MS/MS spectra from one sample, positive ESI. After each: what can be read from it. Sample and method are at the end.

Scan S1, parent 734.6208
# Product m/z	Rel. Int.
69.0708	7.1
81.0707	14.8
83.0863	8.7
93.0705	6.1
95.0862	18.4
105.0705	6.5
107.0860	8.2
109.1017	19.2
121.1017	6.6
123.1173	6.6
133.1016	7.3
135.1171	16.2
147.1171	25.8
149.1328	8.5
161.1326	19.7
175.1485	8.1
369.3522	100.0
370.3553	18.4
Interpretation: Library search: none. No formula scored well. Low-mass fragments fit 133.1016 C10H13+, 123.1173 C9H15+, 121.1017 C9H13+, 109.1017 C8H13+, 107.0860 C8H11+, 105.0705 C8H9+, 95.0862 C7H11+, 93.0705 C7H9+, 83.0863 C6H11+, 81.0707 C6H9+, 69.0708 C5H9+. Observed at 16.5 min.

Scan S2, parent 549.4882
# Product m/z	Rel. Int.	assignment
55.0552	8.0	C4H7+
57.0708	21.0	C4H9+
67.0551	21.0	C5H7+
69.0707	22.8	C5H9+
71.0864	21.1	C5H11+
81.0707	28.5	C6H9+
83.0863	20.3	C6H11+
85.1020	12.2	C6H13+
88.1129	13.1
93.0705	8.4	C7H9+
95.0862	35.3	C7H11+
97.1019	13.6	C7H13+
102.1284	37.5
109.1018	16.3	C8H13+
121.1015	9.7	C9H13+
123.1174	6.5	C9H15+
135.1171	8.3	C10H15+
549.4891	100.0	C35H65O4+ precursor
Interpretation: Composition C35H65O4+; not identified further. Class: Glycerolipids. Observed at 16.5 min.

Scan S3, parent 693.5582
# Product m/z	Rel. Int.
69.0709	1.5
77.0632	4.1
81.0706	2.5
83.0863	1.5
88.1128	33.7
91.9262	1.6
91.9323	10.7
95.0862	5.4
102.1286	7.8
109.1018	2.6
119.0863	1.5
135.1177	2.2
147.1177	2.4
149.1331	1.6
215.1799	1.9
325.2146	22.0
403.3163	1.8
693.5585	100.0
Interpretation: Ion formula probably C47H74NaO2+. Observed at 16.5 min.

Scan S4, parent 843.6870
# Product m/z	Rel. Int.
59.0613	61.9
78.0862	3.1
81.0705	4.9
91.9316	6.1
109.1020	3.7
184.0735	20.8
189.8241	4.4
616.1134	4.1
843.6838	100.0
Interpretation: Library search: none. No formula scored well. Low-mass fragments fit 109.1020 C8H13+, 81.0705 C6H9+, 59.0613 C2H7N2+. Observed at 16.5 min.

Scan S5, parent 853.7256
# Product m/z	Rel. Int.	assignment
67.0551	7.3	C5H7+
69.0707	7.8	C5H9+
71.0865	6.6	C5H11+
81.0706	9.1	C6H9+
83.0864	7.8	C6H11+
85.1020	3.9	C6H13+
91.9279	3.6
91.9342	4.7
94.8604	4.3
95.0863	12.7	C7H11+
97.1023	3.6	C7H13+
109.1015	6.3	C8H13+
121.1020	4.4	C9H13+
135.1175	4.3	C10H15+
549.4907	5.8
571.4731	3.9
575.5074	4.6
853.7270	100.0	C53H98NaO6+ precursor
Interpretation: Ion formula probably C53H98NaO6+. Observed at 16.5 min.

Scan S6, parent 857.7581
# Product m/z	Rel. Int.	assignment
67.0551	59.2	C5H7+
69.0708	42.0	C5H9+
71.0864	48.9	C5H11+
81.0707	95.9	C6H9+
83.0863	43.0	C6H11+
85.1018	21.0	C6H13+
93.0708	23.8	C7H9+
95.0862	100.0	C7H11+
97.1018	28.9	C7H13+
107.0862	22.0	C8H11+
109.1019	51.9	C8H13+
121.1017	28.5	C9H13+
123.1173	23.2	C9H15+
313.2732	22.0	C19H37O3+
575.5067	20.0	C37H67O4+
601.5200	90.1	C39H69O4+
602.5237	20.5
857.7579	91.3	C55H101O6+ precursor
Interpretation: Likely formula C55H100O6 ([M+H]+, ion C55H101O6+). Observed at 16.5 min.

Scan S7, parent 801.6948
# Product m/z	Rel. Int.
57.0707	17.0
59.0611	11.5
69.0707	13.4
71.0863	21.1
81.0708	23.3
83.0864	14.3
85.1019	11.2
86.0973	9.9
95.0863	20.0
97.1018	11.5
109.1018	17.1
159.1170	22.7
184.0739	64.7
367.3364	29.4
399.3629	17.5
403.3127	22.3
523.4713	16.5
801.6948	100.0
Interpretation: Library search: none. No formula scored well. Low-mass fragments fit 109.1018 C8H13+, 97.1018 C7H13+, 95.0863 C7H11+, 86.0973 C5H12N+, 85.1019 C6H13+, 83.0864 C6H11+, 81.0708 C6H9+, 71.0863 C5H11+, 69.0707 C5H9+, 59.0611 C2H7N2+, 57.0707 C4H9+. Observed at 16.5 min.

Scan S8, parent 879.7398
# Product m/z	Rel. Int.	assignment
67.0552	10.3	C5H7+
69.0708	5.9	C5H9+
71.0863	5.5	C5H11+
74.0972	4.3
81.0708	13.7	C6H9+
83.0863	7.0	C6H11+
91.9292	4.2
93.0708	3.9	C7H9+
95.0862	13.4	C7H11+
97.1019	3.8	C7H13+
109.1018	4.6	C8H13+
121.1015	3.5	C9H13+
575.5040	5.0
577.5181	5.0
597.4868	3.1
599.5026	3.2
623.5013	3.8	C39H68NaO4+
879.7429	100.0	C55H100NaO6+ precursor
Interpretation: Likely formula C55H100O6 ([M+Na]+, ion C55H100NaO6+). Class: Glycerolipids. Observed at 16.5 min.

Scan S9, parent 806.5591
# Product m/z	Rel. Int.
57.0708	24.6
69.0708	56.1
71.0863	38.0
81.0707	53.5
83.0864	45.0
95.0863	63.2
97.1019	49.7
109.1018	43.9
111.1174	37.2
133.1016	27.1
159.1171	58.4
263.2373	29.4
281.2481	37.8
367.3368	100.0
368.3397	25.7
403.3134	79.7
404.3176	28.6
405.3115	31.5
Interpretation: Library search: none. No formula scored well. Low-mass fragments fit 133.1016 C10H13+, 111.1174 C8H15+, 109.1018 C8H13+, 97.1019 C7H13+, 95.0863 C7H11+, 83.0864 C6H11+, 81.0707 C6H9+, 71.0863 C5H11+, 69.0708 C5H9+, 57.0708 C4H9+. Observed at 16.5 min.

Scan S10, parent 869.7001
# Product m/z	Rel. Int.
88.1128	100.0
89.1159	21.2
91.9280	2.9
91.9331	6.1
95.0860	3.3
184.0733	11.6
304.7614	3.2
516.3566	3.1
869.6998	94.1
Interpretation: Ion formula probably C53H98KO6+. Another ion of the same compound would help confirm this. Some main peaks are unassigned, so the spectrum may be mixed. Observed at 16.5 min.

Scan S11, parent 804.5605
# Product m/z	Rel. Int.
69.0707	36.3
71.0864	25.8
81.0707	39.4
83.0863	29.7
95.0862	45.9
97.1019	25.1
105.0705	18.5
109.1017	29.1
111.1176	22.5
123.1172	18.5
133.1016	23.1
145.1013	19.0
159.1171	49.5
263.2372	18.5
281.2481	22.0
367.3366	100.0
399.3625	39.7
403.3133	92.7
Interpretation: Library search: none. No formula scored well. Low-mass fragments fit 133.1016 C10H13+, 123.1172 C9H15+, 111.1176 C8H15+, 109.1017 C8H13+, 105.0705 C8H9+, 97.1019 C7H13+, 95.0862 C7H11+, 83.0863 C6H11+, 81.0707 C6H9+, 71.0864 C5H11+, 69.0707 C5H9+. Observed at 16.6 min.

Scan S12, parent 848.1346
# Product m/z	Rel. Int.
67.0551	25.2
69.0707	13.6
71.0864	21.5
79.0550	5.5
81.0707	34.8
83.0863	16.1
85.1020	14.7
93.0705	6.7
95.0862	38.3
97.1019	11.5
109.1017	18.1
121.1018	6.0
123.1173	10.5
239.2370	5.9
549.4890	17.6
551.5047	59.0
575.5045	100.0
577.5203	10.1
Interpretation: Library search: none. No formula scored well. Low-mass fragments fit 123.1173 C9H15+, 121.1018 C9H13+, 109.1017 C8H13+, 97.1019 C7H13+, 95.0862 C7H11+, 93.0705 C7H9+, 85.1020 C6H13+, 83.0863 C6H11+, 81.0707 C6H9+, 79.0550 C6H7+, 71.0864 C5H11+, 69.0707 C5H9+, 67.0551 C5H7+. Observed at 16.6 min.

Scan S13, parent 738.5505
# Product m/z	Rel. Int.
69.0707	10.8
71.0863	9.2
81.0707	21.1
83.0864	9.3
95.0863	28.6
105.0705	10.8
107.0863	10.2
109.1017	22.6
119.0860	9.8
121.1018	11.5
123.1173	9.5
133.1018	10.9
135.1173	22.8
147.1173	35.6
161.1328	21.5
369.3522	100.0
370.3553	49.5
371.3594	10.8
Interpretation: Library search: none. No formula scored well. Low-mass fragments fit 147.1173 C11H15+, 135.1173 C10H15+, 133.1018 C10H13+, 123.1173 C9H15+, 121.1018 C9H13+, 119.0860 C9H11+, 109.1017 C8H13+, 107.0863 C8H11+, 105.0705 C8H9+, 95.0863 C7H11+, 83.0864 C6H11+, 81.0707 C6H9+, 71.0863 C5H11+, 69.0707 C5H9+. Observed at 16.6 min.

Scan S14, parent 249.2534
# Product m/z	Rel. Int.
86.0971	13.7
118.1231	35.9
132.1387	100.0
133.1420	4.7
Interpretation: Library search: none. No formula scored well. Low-mass fragments fit 132.1387 C7H18NO+, 118.1231 C6H16NO+. Observed at 16.6 min.

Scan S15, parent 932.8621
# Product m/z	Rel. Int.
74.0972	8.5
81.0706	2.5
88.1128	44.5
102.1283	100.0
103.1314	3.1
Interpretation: Ion formula probably C59H114NO6+. Observed at 16.6 min.

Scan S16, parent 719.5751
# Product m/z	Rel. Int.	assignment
69.0708	3.0	C5H9+
79.9541	4.3
81.0707	4.9	C6H9+
91.9328	3.9
95.0862	5.2	C7H11+
105.0706	3.0	C8H9+
107.0862	2.1	C8H11+
109.1015	4.2	C8H13+
119.0863	3.3	C9H11+
135.1174	4.4	C10H15+
147.1169	3.5	C11H15+
149.1334	2.7	C11H17+
161.1329	4.0	C12H17+
351.2302	25.9	C22H32NaO2+
352.2330	5.2
367.3380	2.9
369.3523	2.1
719.5750	100.0	C49H76NaO2+ precursor
Interpretation: Probably CE 22:6, C49H76O2, as [M+Na]+. This scan alone may not settle the call. Observed at 16.6 min.

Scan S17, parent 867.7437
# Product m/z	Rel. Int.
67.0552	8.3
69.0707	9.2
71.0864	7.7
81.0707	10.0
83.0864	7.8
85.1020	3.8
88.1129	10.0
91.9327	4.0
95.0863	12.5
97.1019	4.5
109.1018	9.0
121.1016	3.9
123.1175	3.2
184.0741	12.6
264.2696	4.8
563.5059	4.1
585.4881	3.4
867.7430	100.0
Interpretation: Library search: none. No formula scored well. Low-mass fragments fit 123.1175 C9H15+, 121.1016 C9H13+, 109.1018 C8H13+, 97.1019 C7H13+, 95.0863 C7H11+, 88.1129 C5H14N+, 85.1020 C6H13+, 83.0864 C6H11+, 81.0707 C6H9+, 71.0864 C5H11+, 69.0707 C5H9+, 67.0552 C5H7+. Observed at 16.6 min.

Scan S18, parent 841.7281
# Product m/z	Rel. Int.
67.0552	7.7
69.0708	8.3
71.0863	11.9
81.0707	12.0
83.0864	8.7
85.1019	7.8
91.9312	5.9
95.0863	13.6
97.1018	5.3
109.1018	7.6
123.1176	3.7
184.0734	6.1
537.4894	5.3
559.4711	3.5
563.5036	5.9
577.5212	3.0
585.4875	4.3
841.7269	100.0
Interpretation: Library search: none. No formula scored well. Low-mass fragments fit 123.1176 C9H15+, 109.1018 C8H13+, 97.1018 C7H13+, 95.0863 C7H11+, 85.1019 C6H13+, 83.0864 C6H11+, 81.0707 C6H9+, 71.0863 C5H11+, 69.0708 C5H9+, 67.0552 C5H7+. Observed at 16.6 min.

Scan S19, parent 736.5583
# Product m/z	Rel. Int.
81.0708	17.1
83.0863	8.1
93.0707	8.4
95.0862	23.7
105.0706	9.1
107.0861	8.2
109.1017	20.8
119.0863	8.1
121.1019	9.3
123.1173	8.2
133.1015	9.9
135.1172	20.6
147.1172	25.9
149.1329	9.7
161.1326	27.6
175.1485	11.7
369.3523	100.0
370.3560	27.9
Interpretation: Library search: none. No formula scored well. Low-mass fragments fit 149.1329 C11H17+, 135.1172 C10H15+, 123.1173 C9H15+, 121.1019 C9H13+, 119.0863 C9H11+, 109.1017 C8H13+, 107.0861 C8H11+, 105.0706 C8H9+, 95.0862 C7H11+, 93.0707 C7H9+, 83.0863 C6H11+, 81.0708 C6H9+. Observed at 16.6 min.

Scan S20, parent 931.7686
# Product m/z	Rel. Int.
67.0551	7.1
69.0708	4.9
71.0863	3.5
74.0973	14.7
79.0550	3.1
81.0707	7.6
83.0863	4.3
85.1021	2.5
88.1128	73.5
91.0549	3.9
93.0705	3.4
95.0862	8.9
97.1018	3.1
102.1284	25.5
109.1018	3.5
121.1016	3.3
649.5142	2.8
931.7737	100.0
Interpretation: Composition C59H104NaO6+; not identified further. Another ion of the same compound would help confirm this. Some main peaks are unassigned, so the spectrum may be mixed. Observed at 16.7 min.

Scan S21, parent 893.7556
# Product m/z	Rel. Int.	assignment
67.0551	8.8	C5H7+
69.0708	8.0	C5H9+
71.0864	3.9	C5H11+
74.0973	10.9
81.0707	13.1	C6H9+
83.0863	7.7	C6H11+
88.1128	26.3
93.0707	4.0	C7H9+
95.0862	14.1	C7H11+
97.1020	4.6	C7H13+
102.1286	8.6
109.1017	4.9	C8H13+
121.1016	4.5	C9H13+
264.2688	4.3
589.5252	4.0	C38H69O4+
611.5038	4.1
623.5013	3.3	C39H68NaO4+
893.7585	100.0	C56H102NaO6+ precursor
Interpretation: Composition C56H102NaO6+; not identified further. Class: Glycerolipids. Observed at 16.7 min.

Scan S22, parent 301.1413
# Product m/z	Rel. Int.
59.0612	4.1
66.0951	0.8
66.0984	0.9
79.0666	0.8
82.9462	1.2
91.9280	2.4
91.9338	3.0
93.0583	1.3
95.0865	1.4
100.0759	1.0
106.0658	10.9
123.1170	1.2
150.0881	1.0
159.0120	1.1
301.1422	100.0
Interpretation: Ion formula probably C16H22NaO4+. This scan alone may not settle the call. Observed at 16.7 min.

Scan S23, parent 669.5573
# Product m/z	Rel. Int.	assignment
59.0614	0.8
69.0706	0.9	C5H9+
71.0865	0.7	C5H11+
81.0708	2.3	C6H9+
95.0862	4.0	C7H11+
105.0699	1.1	C8H9+
107.0864	1.5	C8H11+
109.1018	1.6	C8H13+
121.1017	1.4	C9H13+
133.1016	1.7	C10H13+
135.1179	1.5	C10H15+
147.1175	3.2	C11H15+
161.1326	2.7	C12H17+
175.1492	1.7	C13H19+
301.2142	15.2	C18H30NaO2+
302.2184	2.2
369.3534	1.0
669.5594	100.0	C45H74NaO2+ precursor
Interpretation: A weak lead: CE 18:3, C45H74O2, [M+Na]+. Observed at 16.7 min.

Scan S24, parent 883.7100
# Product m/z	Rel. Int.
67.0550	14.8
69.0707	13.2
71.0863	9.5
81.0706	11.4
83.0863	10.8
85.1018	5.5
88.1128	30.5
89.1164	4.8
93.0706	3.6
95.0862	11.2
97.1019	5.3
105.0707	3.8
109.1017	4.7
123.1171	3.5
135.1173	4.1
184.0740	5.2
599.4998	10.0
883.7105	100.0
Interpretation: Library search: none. No formula scored well. Low-mass fragments fit 135.1173 C10H15+, 109.1017 C8H13+, 105.0707 C8H9+, 97.1019 C7H13+, 95.0862 C7H11+, 93.0706 C7H9+, 88.1128 C5H14N+, 85.1018 C6H13+, 83.0863 C6H11+, 81.0706 C6H9+, 71.0863 C5H11+, 69.0707 C5H9+, 67.0550 C5H7+. Observed at 16.7 min.

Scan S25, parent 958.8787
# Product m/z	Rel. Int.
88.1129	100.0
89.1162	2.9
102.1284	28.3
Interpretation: Ion formula probably C61H116NO6+. This scan alone may not settle the call. Observed at 16.7 min.

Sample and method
Sample origin: Homo sapiens
Instrument: Q-Exactive
Preparation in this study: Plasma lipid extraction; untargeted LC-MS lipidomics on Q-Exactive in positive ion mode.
Clinical group: normal control
Method: positive mode LC-MS, Q-Exactive
Material: plasma
Data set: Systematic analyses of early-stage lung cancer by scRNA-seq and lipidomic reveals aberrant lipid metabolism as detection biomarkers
